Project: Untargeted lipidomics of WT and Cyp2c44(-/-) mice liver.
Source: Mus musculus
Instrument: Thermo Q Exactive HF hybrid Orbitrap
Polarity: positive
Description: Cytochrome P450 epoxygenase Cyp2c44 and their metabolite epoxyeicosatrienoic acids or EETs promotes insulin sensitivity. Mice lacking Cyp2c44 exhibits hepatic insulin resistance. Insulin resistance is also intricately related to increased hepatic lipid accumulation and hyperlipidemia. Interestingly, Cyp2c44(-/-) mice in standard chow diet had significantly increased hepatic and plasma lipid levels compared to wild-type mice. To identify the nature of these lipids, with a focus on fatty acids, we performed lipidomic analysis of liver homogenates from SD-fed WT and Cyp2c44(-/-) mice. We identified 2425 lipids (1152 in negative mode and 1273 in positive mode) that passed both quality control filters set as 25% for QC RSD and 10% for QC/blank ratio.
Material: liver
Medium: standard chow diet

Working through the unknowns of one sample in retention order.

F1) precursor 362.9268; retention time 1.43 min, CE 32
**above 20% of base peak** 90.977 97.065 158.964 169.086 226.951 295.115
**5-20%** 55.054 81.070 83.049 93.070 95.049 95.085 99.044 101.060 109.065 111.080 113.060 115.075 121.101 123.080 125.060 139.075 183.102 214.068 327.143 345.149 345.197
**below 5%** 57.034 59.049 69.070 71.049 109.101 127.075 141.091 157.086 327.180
Likely inorganic or metal-containing ion. This scan alone may not settle the call. The spectrum may be mixed.

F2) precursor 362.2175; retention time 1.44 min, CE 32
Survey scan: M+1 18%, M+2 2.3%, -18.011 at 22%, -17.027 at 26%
**above 20% of base peak** 90.977 97.065 [C6H9O+] 99.044 [C5H7O2+] 101.060 [C5H9O2+] 109.065 [C7H9O+] 111.080 [C7H11O+] 113.059 [C6H9O2+] 123.080 158.964 169.086 [C9H13O3+ (C8H19NO4 lost)] 183.101 [C10H15O3+ (C7H17NO4 lost)] 226.951 327.142 327.181 [C17H27O6+ (H2O + NH3 lost)] 345.153 345.192 [C17H29O7+ (NH3 lost)]
**5-20%** 55.054 [C4H7+] 71.049 [C4H7O+] 81.070 [C6H9+] 83.049 [C5H7O+] 95.049 [C6H7O+] 95.085 [C7H11+] 103.039 [C4H7O3+] 111.044 [C6H7O2+] 115.075 [C6H11O2+] 121.101 125.060 [C7H9O2+] 127.075 [C7H11O2+] 137.096 [C9H13O+] 139.075 [C8H11O2+] 141.090 [C8H13O2+] 155.070 [C8H11O3+] 157.086 [C8H13O3+] 187.095 [C9H15O4+ (C8H17NO3 lost)] 201.075 [C9H13O5+ (C8H19NO2 lost)] 295.117
Ion C17H32NO7+, likely [M+NH4]+ of C17H28O7; structure open. This scan alone may not settle the call.

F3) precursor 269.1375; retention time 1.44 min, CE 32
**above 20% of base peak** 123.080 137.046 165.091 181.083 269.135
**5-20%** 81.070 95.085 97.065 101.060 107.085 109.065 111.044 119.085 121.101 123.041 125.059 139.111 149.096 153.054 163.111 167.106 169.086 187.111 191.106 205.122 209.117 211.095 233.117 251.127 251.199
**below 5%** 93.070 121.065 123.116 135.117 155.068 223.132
Mass differences fit H2O to 251.127. Fragments with one fitting formula: 135.117 C10H15+, 119.085 C9H11+, 107.085 C8H11+, 95.085 C7H11+, 93.070 C7H9+, 81.070 C6H9+. The spectrum may be mixed.

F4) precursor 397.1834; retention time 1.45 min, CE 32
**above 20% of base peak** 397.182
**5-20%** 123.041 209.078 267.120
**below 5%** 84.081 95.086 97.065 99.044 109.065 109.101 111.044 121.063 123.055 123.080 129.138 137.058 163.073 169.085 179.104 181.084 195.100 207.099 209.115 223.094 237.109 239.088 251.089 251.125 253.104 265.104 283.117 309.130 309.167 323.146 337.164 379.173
Fragments with one fitting formula: 129.138 C7H17N2+, 109.101 C8H13+, 99.044 C5H7O2+, 95.086 C7H11+, 84.081 C5H10N+. Commonly read as 84.081 (lysine or pipecolate immonium), though other structures fit. Tentative formulas, best first: C16H25N6O6+ (score 0.35, explains 100%). The spectrum may be mixed.

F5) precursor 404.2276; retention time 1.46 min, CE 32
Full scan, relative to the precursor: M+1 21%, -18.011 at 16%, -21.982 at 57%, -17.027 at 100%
**above 20% of base peak** 95.086 [C7H11+] 97.065 [C6H9O+] 99.044 [C5H7O2+] 101.059 [C5H9O2+] 109.065 [C7H9O+] 111.044 [C6H7O2+] 111.080 [C7H11O+] 113.060 [C6H9O2+] 115.075 [C6H11O2+] 121.101 123.080 125.059 [C7H9O2+] 137.096 [C9H13O+] 139.075 [C8H11O2+] 169.086 [C9H13O3+] 183.101 [C10H15O3+] 185.080 [C9H13O4+] 225.111 [C12H17O4+ (C7H17NO4 lost)] 369.195 387.207 404.228 [C19H34NO8+ precursor]
**5-20%** 59.049 [C3H7O+] 81.070 [C6H9+] 83.049 [C5H7O+] 86.096 93.070 [C7H9+] 95.049 [C6H7O+] 107.085 [C8H11+] 127.075 [C7H11O2+] 132.101 143.070 [C7H11O3+] 153.091 [C9H13O2+] 165.091 [C10H13O2+] 167.070 [C9H11O3+] 351.184 369.151
Ion C19H34NO8+, likely [M+NH4]+ of C19H30O8; structure open.

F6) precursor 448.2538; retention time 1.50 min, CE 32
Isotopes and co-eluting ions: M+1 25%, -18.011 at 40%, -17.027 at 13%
**above 20% of base peak** 57.070 [C4H9+] 71.085 [C5H11+] 81.070 [C6H9+] 83.049 [C5H7O+] 85.101 [C6H13+] 93.070 [C7H9+] 95.049 [C6H7O+] 95.085 [C7H11+] 97.065 [C6H9O+] 99.044 [C5H7O2+] 101.060 [C5H9O2+] 109.065 [C7H9O+] 111.044 [C6H7O2+] 111.080 [C7H11O+] 113.060 [C6H9O2+] 115.075 [C6H11O2+] 121.101 123.080 125.059 [C7H9O2+] 137.096 [C9H13O+] 139.075 [C8H11O2+] 149.023 [C8H5O3+] 169.086 [C9H13O3+] 413.224 448.254 [C21H38NO9+ precursor]
**5-20%** 59.049 [C3H7O+] 85.028 [C4H5O2+] 107.085 [C8H11+] 109.101 [C8H13+] 127.075 [C7H11O2+] 132.102 [C6H14NO2+] 151.075 [C9H11O2+] 153.091 [C9H13O2+] 157.086 [C8H13O3+] 183.101 [C10H15O3+] 431.225 [C21H35O9+ (NH3 lost)]
Tentative composition C21H38NO9+. This ion alone may not settle the call.

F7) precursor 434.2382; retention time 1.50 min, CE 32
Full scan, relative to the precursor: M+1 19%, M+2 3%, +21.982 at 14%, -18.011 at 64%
**above 20% of base peak** 95.085 [C7H11+] 97.065 [C6H9O+] 99.044 [C5H7O2+] 101.060 [C5H9O2+] 109.065 [C7H9O+] 111.044 [C6H7O2+] 111.081 [C7H11O+] 113.060 [C6H9O2+] 115.075 [C6H11O2+] 123.080 137.096 [C9H13O+] 139.075 [C8H11O2+] 169.086 [C9H13O3+] 399.203 [C20H31O8+ (H2O + NH3 lost)]
**5-20%** 55.054 [C4H7+] 59.049 [C3H7O+] 67.054 [C5H7+] 81.070 [C6H9+] 83.049 [C5H7O+] 85.028 [C4H5O2+] 93.070 [C7H9+] 95.049 [C6H7O+] 109.101 [C8H13+] 119.086 [C9H11+] 121.101 125.060 [C7H9O2+] 127.056 127.075 [C7H11O2+] 131.070 [C6H11O3+] 135.080 [C9H11O+] 141.091 [C8H13O2+] 153.091 [C9H13O2+] 155.070 [C8H11O3+] 157.086 [C8H13O3+] 183.102 [C10H15O3+] 417.219
Tentative composition C20H36NO9+.

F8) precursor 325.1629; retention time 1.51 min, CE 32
**above 20% of base peak** 325.163 [C15H26NaO6+ precursor]
**5-20%** 97.065 [C6H9O+] 123.080 267.121 307.153 [C15H24NaO5+ (H2O lost)]
**below 5%** 93.070 [C7H9+] 95.085 [C7H11+] 99.044 [C5H7O2+] 101.059 [C5H9O2+] 107.085 [C8H11+] 109.065 [C7H9O+] 109.101 [C8H13+] 111.044 [C6H7O2+] 111.081 [C7H11O+] 113.059 [C6H9O2+] 119.085 [C9H11+] 121.101 123.041 [C5H8NaO2+] 125.060 [C7H9O2+] 137.096 [C9H13O+ (C6H13NaO5 lost)] 139.075 [C8H11O2+ (C7H15NaO4 lost)] 159.117 [C12H15+ (C3H11NaO6 lost)] 163.111 [C11H15O+ (C4H11NaO5 lost)] 169.086 [C9H13O3+ (C6H13NaO3 lost)] 179.068 [C8H12NaO3+ (C7H14O3 lost)] 179.106 [C11H15O2+ (C4H11NaO4 lost)] 181.084 [C8H14NaO3+ (C7H12O3 lost)] 183.062 [C7H12NaO4+ (C8H14O2 lost)] 193.083 [C9H14NaO3+ (C6H12O3 lost)] 197.079 [C8H14NaO4+ (C7H12O2 lost)] 209.078 [C9H14NaO4+ (C6H12O2 lost)] 211.094 [C9H16NaO4+ (C6H10O2 lost)] 265.143 [C15H21O4+ (H5NaO2 lost)] 267.158 [C15H23O4+ (H3NaO2 lost)] 279.158 [C14H24NaO4+ (CH2O2 lost)] 307.190
Tentative composition C15H26NaO6+. This ion alone may not settle the call. The spectrum may be mixed.

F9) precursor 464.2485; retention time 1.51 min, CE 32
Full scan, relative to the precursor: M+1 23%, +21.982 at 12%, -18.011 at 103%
**above 20% of base peak** 95.085 [C7H11+] 97.065 [C6H9O+] 99.044 [C5H7O2+] 101.060 [C5H9O2+] 109.065 [C7H9O+] 111.080 [C7H11O+] 113.060 [C6H9O2+] 115.075 [C6H11O2+] 123.080 169.086 [C9H13O3+]
**5-20%** 55.054 [C4H7+] 57.034 [C3H5O+] 59.049 [C3H7O+] 67.054 [C5H7+] 69.070 [C5H9+] 71.049 [C4H7O+] 79.054 [C6H7+] 81.070 [C6H9+] 83.049 [C5H7O+] 85.029 [C4H5O2+] 85.065 [C5H9O+] 93.070 [C7H9+] 95.049 [C6H7O+] 99.080 [C6H11O+] 107.085 [C8H11+] 109.101 [C8H13+] 111.044 [C6H7O2+] 121.101 125.059 [C7H9O2+] 126.022 127.075 [C7H11O2+] 131.070 [C6H11O3+] 137.096 [C9H13O+] 139.075 [C8H11O2+] 157.086 [C8H13O3+] 213.091 [C14H13O2+]
Tentative composition C21H38NO10+. The call may need more than this one scan.

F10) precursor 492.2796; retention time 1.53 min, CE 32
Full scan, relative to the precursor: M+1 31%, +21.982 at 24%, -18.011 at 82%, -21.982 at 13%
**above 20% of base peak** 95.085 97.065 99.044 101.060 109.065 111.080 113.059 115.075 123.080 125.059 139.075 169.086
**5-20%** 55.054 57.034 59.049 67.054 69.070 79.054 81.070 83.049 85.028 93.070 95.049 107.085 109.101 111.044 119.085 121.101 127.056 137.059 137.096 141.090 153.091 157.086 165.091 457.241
Fragments with one fitting formula: 119.085 C9H11+, 109.101 C8H13+, 107.085 C8H11+, 95.085 C7H11+, 93.070 C7H9+, 85.028 C4H5O2+, 81.070 C6H9+, 79.054 C6H7+, 69.070 C5H9+, 67.054 C5H7+, 59.049 C3H7O+, 57.034 C3H5O+, 55.054 C4H7+. Tentative formulas, best first: C23H42NO10+ (score 0.42, explains 100%); C27H42NO5S+ (score 0.23, explains 100%). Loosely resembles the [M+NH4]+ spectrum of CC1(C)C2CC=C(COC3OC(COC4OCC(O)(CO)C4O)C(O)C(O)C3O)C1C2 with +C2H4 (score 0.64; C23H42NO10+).

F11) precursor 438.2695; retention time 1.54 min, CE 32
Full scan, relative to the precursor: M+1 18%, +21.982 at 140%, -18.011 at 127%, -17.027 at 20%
**above 20% of base peak** 59.049 [C3H7O+] 71.049 [C4H7O+] 95.085 [C7H11+] 97.065 [C6H9O+] 99.044 [C5H7O2+] 101.060 [C5H9O2+] 111.080 [C7H11O+] 113.059 [C6H9O2+] 115.075 [C6H11O2+] 123.080 125.059 [C7H9O2+] 141.091 [C8H13O2+]
**5-20%** 55.054 [C4H7+] 57.033 [C3H5O+] 67.054 [C5H7+] 69.033 [C4H5O+] 69.070 [C5H9+] 73.065 [C4H9O+] 79.054 [C6H7+] 81.070 [C6H9+] 83.049 [C5H7O+] 85.028 [C4H5O2+] 93.070 [C7H9+] 95.049 [C6H7O+] 109.065 [C7H9O+] 111.044 [C6H7O2+] 121.101 123.041 123.055 131.070 [C6H11O3+] 137.096 [C9H13O+] 139.075 [C8H11O2+] 157.086 [C8H13O3+] 169.085 [C9H13O3+] 209.079 213.022
Ion C20H40NO9+, likely [M+NH4]+ of C20H36O9; structure open.

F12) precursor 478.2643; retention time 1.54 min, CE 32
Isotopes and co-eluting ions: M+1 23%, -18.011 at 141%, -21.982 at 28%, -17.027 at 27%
**above 20% of base peak** 95.085 [C7H11+] 97.065 [C6H9O+] 99.044 [C5H7O2+] 101.060 [C5H9O2+] 109.065 [C7H9O+] 111.044 [C6H7O2+] 111.080 [C7H11O+] 113.060 [C6H9O2+] 115.075 [C6H11O2+] 123.080 125.060 [C7H9O2+] 139.075 [C8H11O2+] 169.086 [C9H13O3+] 478.259 [C22H40NO10+ precursor]
**5-20%** 55.054 [C4H7+] 57.034 [C3H5O+] 59.049 [C3H7O+] 67.054 [C5H7+] 71.049 [C4H7O+] 81.070 [C6H9+] 83.049 [C5H7O+] 85.028 [C4H5O2+] 93.070 [C7H9+] 95.049 [C6H7O+] 107.085 [C8H11+] 109.101 [C8H13+] 121.101 127.056 127.075 [C7H11O2+] 131.070 [C6H11O3+] 137.096 [C9H13O+] 141.091 [C8H13O2+] 153.091 [C9H13O2+] 157.086 [C8H13O3+] 443.230 461.236 [C22H37O10+ (NH3 lost)]
Tentative composition C22H40NO10+. This ion alone may not settle the call.

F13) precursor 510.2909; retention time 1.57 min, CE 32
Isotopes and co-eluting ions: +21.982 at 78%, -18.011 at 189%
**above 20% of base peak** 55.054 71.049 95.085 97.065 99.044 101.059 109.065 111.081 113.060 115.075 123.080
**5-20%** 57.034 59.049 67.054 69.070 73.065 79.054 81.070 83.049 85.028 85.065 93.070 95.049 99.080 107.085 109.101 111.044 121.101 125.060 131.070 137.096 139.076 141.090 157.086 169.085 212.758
Fragments with one fitting formula: 157.086 C8H13O3+, 131.070 C6H11O3+, 111.081 C7H11O+, 109.101 C8H13+, 107.085 C8H11+, 95.085 C7H11+, 93.070 C7H9+, 85.028 C4H5O2+, 81.070 C6H9+, 79.054 C6H7+, 69.070 C5H9+, 67.054 C5H7+, 59.049 C3H7O+, 57.034 C3H5O+, 55.054 C4H7+. Tentative formulas, best first: C23H44NO11+ (score 0.25, explains 96%); C27H44NO6S+ (score 0.09, explains 96%).

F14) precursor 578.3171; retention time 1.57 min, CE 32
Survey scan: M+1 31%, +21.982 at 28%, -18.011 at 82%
**above 20% of base peak** 95.085 [C7H11+] 97.065 [C6H9O+] 99.044 [C5H7O2+] 101.060 [C5H9O2+] 109.065 [C7H9O+] 111.080 [C7H11O+] 113.059 [C6H9O2+] 115.075 [C6H11O2+] 123.080 139.075 [C8H11O2+] 169.086 [C9H13O3+]
**5-20%** 55.054 [C4H7+] 57.034 [C3H5O+] 59.049 [C3H7O+] 67.054 [C5H7+] 69.070 [C5H9+] 71.049 [C4H7O+] 81.070 [C6H9+] 83.049 [C5H7O+] 85.028 [C4H5O2+] 93.070 [C7H9+] 95.049 [C6H7O+] 99.080 [C6H11O+] 107.085 [C8H11+] 109.101 [C8H13+] 111.044 [C6H7O2+] 121.101 125.060 [C7H9O2+] 137.096 [C9H13O+] 141.091 [C8H13O2+] 153.091 [C9H13O2+] 155.106 [C9H15O2+] 157.086 [C8H13O3+] 165.090 [C10H13O2+] 212.815 300.986
Tentative composition C28H44N5O8+. The call may need more than this one scan.

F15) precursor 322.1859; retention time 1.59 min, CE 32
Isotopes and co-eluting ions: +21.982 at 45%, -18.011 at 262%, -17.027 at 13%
**above 20% of base peak** 55.054 [C4H7+] 57.034 [C3H5O+] 59.049 [C3H7O+] 71.049 [C4H7O+] 85.028 [C4H5O2+] 95.085 [C7H11+] 97.065 [C6H9O+] 99.044 [C5H7O2+] 101.060 [C5H9O2+] 111.080 [C7H11O+] 113.059 [C6H9O2+] 115.075 [C6H11O2+] 123.080 287.148 [C14H23O6+ (H2O + NH3 lost)]
**5-20%** 67.054 [C5H7+] 69.070 [C5H9+] 73.065 [C4H9O+] 75.044 [C3H7O2+] 79.054 [C6H7+] 81.070 [C6H9+] 83.049 [C5H7O+] 85.065 [C5H9O+] 93.069 [C7H9+] 95.049 [C6H7O+] 99.080 [C6H11O+] 109.064 [C7H9O+] 109.101 [C8H13+] 111.044 [C6H7O2+] 121.101 125.059 [C7H9O2+ (C7H19NO5 lost)] 127.075 [C7H11O2+ (C7H17NO5 lost)] 131.070 [C6H11O3+ (C8H17NO4 lost)] 137.095 [C9H13O+ (C5H15NO6 lost)] 139.075 [C8H11O2+ (C6H17NO5 lost)] 157.085 [C8H13O3+ (C6H15NO4 lost)] 287.109
Ion C14H28NO7+, likely [M+NH4]+ of C14H24O7; structure open.

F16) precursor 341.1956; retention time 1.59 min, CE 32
**above 20% of base peak** 81.070 [C6H9+] 93.070 [C7H9+] 95.085 [C7H11+] 97.065 [C6H9O+] 99.044 [C5H7O2+] 101.060 [C5H9O2+] 107.085 [C8H11+] 109.065 [C7H9O+] 109.101 [C8H13+] 111.044 [C6H7O2+] 111.080 [C7H11O+] 113.060 [C6H9O2+] 115.075 [C6H11O2+] 121.101 123.080 125.059 [C7H9O2+] 137.059 [C8H9O2+] 137.096 [C9H13O+] 139.075 [C8H11O2+] 139.111 [C9H15O+] 153.091 [C9H13O2+ (C9H16O4 lost)] 155.070 [C8H11O3+ (C10H18O3 lost)] 169.086 [C9H13O3+ (C9H16O3 lost)] 179.106 [C11H15O2+ (C7H14O4 lost)] 183.063 209.078 211.094 305.174 [C18H25O4+ (2 H2O lost)] 323.147 323.185 [C18H27O5+ (H2O lost)] 341.197 [C18H29O6+ precursor]
**5-20%** 83.049 [C5H7O+] 95.049 [C6H7O+] 123.042 209.057 213.112 [C11H17O4+ (C7H12O2 lost)]
Tentative composition C18H29O6+. The spectrum may be mixed.
